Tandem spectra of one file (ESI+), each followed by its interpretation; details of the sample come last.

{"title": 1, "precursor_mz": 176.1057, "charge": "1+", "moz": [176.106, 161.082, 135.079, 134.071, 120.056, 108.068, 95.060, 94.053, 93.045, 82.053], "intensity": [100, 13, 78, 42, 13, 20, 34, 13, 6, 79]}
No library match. No formula scored well. Small ions: 134.071 C7H8N3+, 120.056 C6H6N3+. RT 0.1 min.

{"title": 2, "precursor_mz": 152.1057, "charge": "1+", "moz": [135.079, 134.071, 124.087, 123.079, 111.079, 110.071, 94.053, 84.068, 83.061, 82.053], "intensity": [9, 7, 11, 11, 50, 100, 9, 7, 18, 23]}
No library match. No formula scored well. Small ions: 124.087 C6H10N3+, 110.071 C5H8N3+, 83.061 C4H7N2+. RT 0.1 min.

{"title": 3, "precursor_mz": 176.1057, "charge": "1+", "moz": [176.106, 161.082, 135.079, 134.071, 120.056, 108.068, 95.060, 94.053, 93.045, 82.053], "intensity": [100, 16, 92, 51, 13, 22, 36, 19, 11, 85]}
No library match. No formula scored well. Small ions: 161.082 C8H9N4+, 134.071 C7H8N3+, 120.056 C6H6N3+. RT 0.5 min.

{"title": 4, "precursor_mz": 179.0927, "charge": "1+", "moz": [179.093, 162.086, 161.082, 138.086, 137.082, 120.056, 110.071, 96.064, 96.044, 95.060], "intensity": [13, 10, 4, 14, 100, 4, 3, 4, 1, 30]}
Likely formula C8H10N4O ([M+H]+, ion C8H11N4O+). Confidence 0.89. RT 0.5 min.
Fragment ions: 179.093: C8H11N4O+ (precursor); 161.082: C8H9N4+ (H2O lost); 137.082: C6H9N4+ (C2H2O lost); 95.060: C5H7N2+ (C3H4N2O lost)

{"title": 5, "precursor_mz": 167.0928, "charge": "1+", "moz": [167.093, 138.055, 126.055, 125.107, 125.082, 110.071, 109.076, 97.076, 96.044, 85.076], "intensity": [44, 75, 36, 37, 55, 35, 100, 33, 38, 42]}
Likely formula C7H10N4O ([M+H]+, ion C7H11N4O+). Confidence 0.75. RT 0.5 min.
Fragment ions: 167.093: C7H11N4O+ (precursor); 125.082: C5H9N4+ (C2H2O lost); 110.071: C5H8N3+ (C2H3NO lost); 109.076: C6H9N2+ (CH2N2O lost); 97.076: C5H9N2+ (C2H2N2O lost); 96.044: C5H6NO+ (C2H5N3 lost); 85.076: C4H9N2+ (C3H2N2O lost)

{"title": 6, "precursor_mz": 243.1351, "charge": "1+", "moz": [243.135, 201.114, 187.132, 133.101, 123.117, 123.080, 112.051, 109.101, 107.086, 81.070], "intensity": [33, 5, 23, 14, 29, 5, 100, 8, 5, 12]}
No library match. No formula scored well. Small ions: 133.101 C10H13+, 123.117 C9H15+, 109.101 C8H13+, 107.086 C8H11+, 81.070 C6H9+. RT 0.5 min.

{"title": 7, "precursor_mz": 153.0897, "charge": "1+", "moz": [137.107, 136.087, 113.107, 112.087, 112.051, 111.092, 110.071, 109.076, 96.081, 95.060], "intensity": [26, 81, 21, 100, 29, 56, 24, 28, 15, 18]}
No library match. No formula scored well. Small ions: 136.087 C7H10N3+, 112.087 C5H10N3+, 112.051 C4H6N3O+, 111.092 C6H11N2+, 110.071 C5H8N3+, 109.076 C6H9N2+, 96.081 C6H10N+, 95.060 C5H7N2+. RT 0.5 min.

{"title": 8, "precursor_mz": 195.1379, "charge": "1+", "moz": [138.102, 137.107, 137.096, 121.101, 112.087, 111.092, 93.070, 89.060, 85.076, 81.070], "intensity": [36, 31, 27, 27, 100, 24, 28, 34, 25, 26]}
Likely formula C12H18O2 ([M+H]+, ion C12H19O2+). RT 0.5 min.

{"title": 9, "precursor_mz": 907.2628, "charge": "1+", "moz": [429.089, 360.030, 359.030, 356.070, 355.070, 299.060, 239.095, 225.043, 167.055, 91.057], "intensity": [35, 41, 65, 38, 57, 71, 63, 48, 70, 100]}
Likely siloxane background ion. Confidence 0.95. RT 0.6 min.

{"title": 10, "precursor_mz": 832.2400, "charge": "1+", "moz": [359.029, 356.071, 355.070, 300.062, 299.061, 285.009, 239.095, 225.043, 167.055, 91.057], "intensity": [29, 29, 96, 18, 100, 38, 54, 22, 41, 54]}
Likely siloxane background ion. Confidence 0.95. RT 0.6 min.

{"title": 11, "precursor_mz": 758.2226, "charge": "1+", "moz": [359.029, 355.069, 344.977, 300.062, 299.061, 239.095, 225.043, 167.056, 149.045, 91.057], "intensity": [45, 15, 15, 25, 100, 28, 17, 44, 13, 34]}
Likely siloxane background ion. Confidence 0.95. RT 0.6 min.

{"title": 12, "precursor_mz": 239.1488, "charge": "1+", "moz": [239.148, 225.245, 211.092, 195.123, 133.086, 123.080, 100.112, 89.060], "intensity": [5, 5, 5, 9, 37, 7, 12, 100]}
Likely pentaethylene glycol, OCCOCCOCCOCCOCCO or a close isomer (C10H22O6, [M+H]+). Class: Organooxygen compounds. Confidence 0.81. RT 0.7 min.
Structure candidates for C10H22O6 [M+H]+, most likely first: 0.43 pentaethylene glycol, OCCOCCOCCOCCOCCO; 0.57 something else
Fragment ions: 239.148: C10H23O6+ (precursor); 195.123: C8H19O5+ (C2H4O lost); 133.086: C6H13O3+ (C4H10O3 lost); 123.080: C8H11O+ (C2H12O5 lost); 89.060: C4H9O2+ (C6H14O4 lost)

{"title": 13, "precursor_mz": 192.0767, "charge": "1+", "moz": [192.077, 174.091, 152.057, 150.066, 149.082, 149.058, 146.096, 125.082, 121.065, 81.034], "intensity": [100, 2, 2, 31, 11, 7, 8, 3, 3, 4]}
Likely formula C9H9N3O2 ([M+H]+, ion C9H10N3O2+). Confidence 0.85. RT 0.7 min.
Structure candidates for C9H9N3O2 [M+H]+, most likely first: 0.14 CC(=O)Cc1cnc2cc[nH]c(=O)n12 (in silico); 0.03 N-(2-oxo-1,3-dihydrobenzimidazol-5-yl)acetamide, CC(=O)Nc1ccc2[nH]c(=O)[nH]c2c1; 0.83 something else
Fragment ions: 192.077: C9H10N3O2+ (precursor); 150.066: C7H8N3O+ (C2H2O lost); 149.058: C7H7N3O+•; 121.065: C8H9O+ (CHN3O lost); 81.034: C5H5O+ (C4H5N3O lost)

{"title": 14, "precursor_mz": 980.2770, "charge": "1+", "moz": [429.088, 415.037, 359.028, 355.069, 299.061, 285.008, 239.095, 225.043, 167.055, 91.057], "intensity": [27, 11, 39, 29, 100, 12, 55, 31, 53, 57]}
Likely siloxane background ion. Confidence 0.95. RT 0.7 min.

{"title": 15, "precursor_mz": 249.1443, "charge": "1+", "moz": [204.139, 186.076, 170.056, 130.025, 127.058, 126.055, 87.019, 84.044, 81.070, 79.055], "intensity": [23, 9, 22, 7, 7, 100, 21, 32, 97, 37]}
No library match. Ranked ion formulas (unconfirmed): C10H21N2O5+ (score 0.80, explains 72%). Assuming C10H21N2O5+: main product ions: 186.076 C8H12NO4+, 126.055 C6H8NO2+, 87.019 C2H3N2O2+, 84.044 C4H6NO+, 81.070 C6H9+, 79.055 C6H7+. RT 0.7 min.

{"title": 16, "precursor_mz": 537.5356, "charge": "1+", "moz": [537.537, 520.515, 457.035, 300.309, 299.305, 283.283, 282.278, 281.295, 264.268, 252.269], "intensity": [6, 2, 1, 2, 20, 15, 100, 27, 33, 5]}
Ion formula probably C34H69N2O2+. Confidence 0.63. RT 0.7 min.
Structure candidates for C34H68N2O2 [M+H]+, most likely first: 0.23 N-[2-(hexadecanoylamino)ethyl]hexadecanamide, CCCCCCCCCCCCCCCC(=O)NCCNC(=O)CCCCCCCCCCCCCCC; 0.04 N-(2-aminoethyl)-N-hexadecanoylhexadecanamide, CCCCCCCCCCCCCCCC(=O)N(CCN)C(=O)CCCCCCCCCCCCCCC; 0.73 something else
Fragment ions: 537.537: C34H69N2O2+ (precursor); 299.305: C18H39N2O+; 282.278: C18H36NO+; 281.295: C18H37N2+; 264.268: C18H34N+; 252.269: C17H34N+

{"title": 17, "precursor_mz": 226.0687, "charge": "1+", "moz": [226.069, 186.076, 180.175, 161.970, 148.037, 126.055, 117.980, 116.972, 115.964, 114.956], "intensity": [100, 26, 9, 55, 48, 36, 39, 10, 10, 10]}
Composition C8H13NNaO5+; not identified further. Another ion of the same compound would help confirm this. RT 0.7 min.

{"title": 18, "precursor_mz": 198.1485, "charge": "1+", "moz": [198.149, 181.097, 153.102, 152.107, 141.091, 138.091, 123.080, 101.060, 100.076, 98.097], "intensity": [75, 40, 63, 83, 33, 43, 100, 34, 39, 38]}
Ion formula probably C11H20NO2+. Confidence 0.76. RT 0.8 min.
Fragment ions: 198.149: C11H20NO2+ (precursor); 152.107: C9H14NO+ (C2H6O lost); 141.091: C8H13O2+ (C3H7N lost); 138.091: C8H12NO+ (C3H8O lost); 123.080: C8H11O+ (C3H9NO lost); 101.060: C5H9O2+ (C6H11N lost); 100.076: C5H10NO+ (C6H10O lost); 98.097: C6H12N+ (C5H8O2 lost)

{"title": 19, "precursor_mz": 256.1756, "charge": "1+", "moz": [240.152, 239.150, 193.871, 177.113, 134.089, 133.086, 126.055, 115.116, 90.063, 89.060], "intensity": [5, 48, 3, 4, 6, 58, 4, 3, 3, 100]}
Tentatively pentaethylene glycol, OCCOCCOCCOCCOCCO (C10H22O6, [M+NH4]+). Class: Organooxygen compounds. Confidence 0.52. RT 0.9 min.
Structure candidates for C10H22O6 [M+NH4]+, most likely first: 0.52 pentaethylene glycol, OCCOCCOCCOCCOCCO; 0.48 something else
Fragment ions: 239.150: C10H23O6+ (NH3 lost); 177.113: C8H17O4+ (C2H9NO2 lost); 133.086: C6H13O3+ (C4H13NO3 lost); 89.060: C4H9O2+ (C6H17NO4 lost)

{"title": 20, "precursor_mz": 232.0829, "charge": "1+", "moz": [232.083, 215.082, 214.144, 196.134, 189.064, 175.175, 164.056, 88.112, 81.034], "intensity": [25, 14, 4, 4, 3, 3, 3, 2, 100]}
Tentatively N2-(Furan-2-yl)methyl-guanine, O=c1[nH]c(NCc2ccco2)nc2nc[nH]c12 (C10H9N5O2, [M+H]+). Class: Imidazopyrimidines. Confidence 0.52. RT 0.9 min.
Structure candidates for C10H9N5O2 [M+H]+, most likely first: 0.52 N2-(Furan-2-yl)methyl-guanine, O=c1[nH]c(NCc2ccco2)nc2nc[nH]c12; 0.19 6-(furan-2-ylmethoxy)-7H-purin-2-amine, Nc1nc(OCc2ccco2)c2[nH]cnc2n1; 0.03 6-(furan-2-ylmethylamino)-7,9-dihydropurin-8-one, O=c1[nH]c2ncnc(NCc3ccco3)c2[nH]1; 0.03 2-amino-9-(furan-2-ylmethyl)-1H-purin-6-one, Nc1nc2c(ncn2Cc2ccco2)c(=O)[nH]1; 0.23 something else
Fragment ions: 232.083: C10H10N5O2+ (precursor); 81.034: C5H5O+ (C5H5N5O lost)

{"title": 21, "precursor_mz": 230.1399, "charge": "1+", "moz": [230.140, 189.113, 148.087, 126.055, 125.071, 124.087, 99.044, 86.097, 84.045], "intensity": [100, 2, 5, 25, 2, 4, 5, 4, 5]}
Composition C12H16N5+; not identified further. This scan alone may not settle the call. RT 1.0 min.

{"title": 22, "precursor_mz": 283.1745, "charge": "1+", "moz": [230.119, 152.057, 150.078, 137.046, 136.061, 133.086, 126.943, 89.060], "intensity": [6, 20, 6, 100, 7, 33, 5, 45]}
Composition C12H27O7+; not identified further. RT 1.1 min.

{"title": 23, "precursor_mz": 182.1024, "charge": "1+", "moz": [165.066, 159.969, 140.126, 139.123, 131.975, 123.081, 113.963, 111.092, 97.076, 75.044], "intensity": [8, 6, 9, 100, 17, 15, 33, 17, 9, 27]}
Ion formula probably C6H16NO5+. The call may need more than this one scan. Much of the strong signal is not assigned to this ion. RT 1.2 min.

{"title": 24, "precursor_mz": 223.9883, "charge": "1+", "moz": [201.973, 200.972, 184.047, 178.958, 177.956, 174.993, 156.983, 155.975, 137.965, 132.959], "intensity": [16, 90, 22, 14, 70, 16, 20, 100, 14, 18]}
Likely inorganic or metal-containing ion. Confidence 0.80. RT 1.2 min.

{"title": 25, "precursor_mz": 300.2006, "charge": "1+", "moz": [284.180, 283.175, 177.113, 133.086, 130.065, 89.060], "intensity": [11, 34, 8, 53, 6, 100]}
[M+NH4]+ of C12H26O7, probably Hexaethylene glycol, OCCOCCOCCOCCOCCOCCO. Class: Organooxygen compounds. Confidence 0.72. RT 1.3 min.
Structure candidates for C12H26O7 [M+NH4]+, most likely first: 0.72 Hexaethylene glycol, OCCOCCOCCOCCOCCOCCO; 0.28 something else
Fragment ions: 283.175: C12H27O7+ (NH3 lost); 133.086: C6H13O3+ (piece *CCOCCOCCO); 89.060: C4H9O2+ (piece *CCOCCO)

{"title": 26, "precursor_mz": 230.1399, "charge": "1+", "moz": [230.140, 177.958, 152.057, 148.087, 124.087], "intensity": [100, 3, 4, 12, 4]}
Likely formula C12H15N5 ([M+H]+, ion C12H16N5+). Confidence 0.81. RT 1.3 min.
Fragment ions: 230.140: C12H16N5+ (precursor); 148.087: C8H10N3+ (C4H6N2 lost); 124.087: C6H10N3+ (C6H6N2 lost)

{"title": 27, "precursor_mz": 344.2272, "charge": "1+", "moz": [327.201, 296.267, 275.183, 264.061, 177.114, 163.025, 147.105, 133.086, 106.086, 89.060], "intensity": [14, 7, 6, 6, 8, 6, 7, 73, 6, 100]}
Tentatively heptaethylene glycol, OCCOCCOCCOCCOCCOCCOCCO (C14H30O8, [M+NH4]+). Class: Organooxygen compounds. Confidence 0.64. RT 1.5 min.
Structure candidates for C14H30O8 [M+NH4]+, most likely first: 0.64 heptaethylene glycol, OCCOCCOCCOCCOCCOCCOCCO; 0.36 something else
Fragment ions: 327.201: C14H31O8+ (NH3 lost); 163.025: C5H7O6+ (C9H27NO2 lost); 133.086: C6H13O3+; 89.060: C4H9O2+

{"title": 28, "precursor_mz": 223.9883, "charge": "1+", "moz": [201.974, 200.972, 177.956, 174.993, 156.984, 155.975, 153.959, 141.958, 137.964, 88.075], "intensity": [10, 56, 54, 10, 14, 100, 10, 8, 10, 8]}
Likely inorganic or metal-containing ion. Confidence 0.80. RT 1.6 min.

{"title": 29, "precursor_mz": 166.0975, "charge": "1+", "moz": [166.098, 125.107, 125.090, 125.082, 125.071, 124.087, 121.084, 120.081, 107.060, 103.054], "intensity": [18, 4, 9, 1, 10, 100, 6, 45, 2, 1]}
Likely formula C8H11N3O ([M+H]+, ion C8H12N3O+). Confidence 0.84. RT 1.7 min.
Fragment ions: 166.098: C8H12N3O+ (precursor); 125.071: C6H9N2O+ (C2H3N lost); 124.087: C6H10N3+ (C2H2O lost)

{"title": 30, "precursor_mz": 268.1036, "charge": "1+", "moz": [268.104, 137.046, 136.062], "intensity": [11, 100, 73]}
[M+H]+ of C10H13N5O4, probably Adenosine, Nc1ncnc2c1ncn2C1OC(CO)C(O)C1O. Class: Purine nucleosides. Confidence 0.81. RT 1.8 min.
Structure candidates for C10H13N5O4 [M+H]+, most likely first: 0.81 Adenosine, Nc1ncnc2c1ncn2C1OC(CO)C(O)C1O; 0.19 something else
Fragment ions: 268.104: C10H14N5O4+ (precursor); 137.046: C5H5N4O+ (C5H9NO3 lost); 136.062: C5H6N5+ protonated adenine

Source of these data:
Organism or sample type: Homo sapiens
MS platform: Q Exactive
Study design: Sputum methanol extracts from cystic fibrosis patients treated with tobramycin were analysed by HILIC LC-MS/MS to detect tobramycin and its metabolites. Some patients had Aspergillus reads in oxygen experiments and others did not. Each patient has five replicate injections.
Sample: clinical group: cystic fibrosis; method: HILIC positive DDA Q Exactive; extract: methanol, then water/methanol 4:1; treatment: tobramycin; material: sputum
Data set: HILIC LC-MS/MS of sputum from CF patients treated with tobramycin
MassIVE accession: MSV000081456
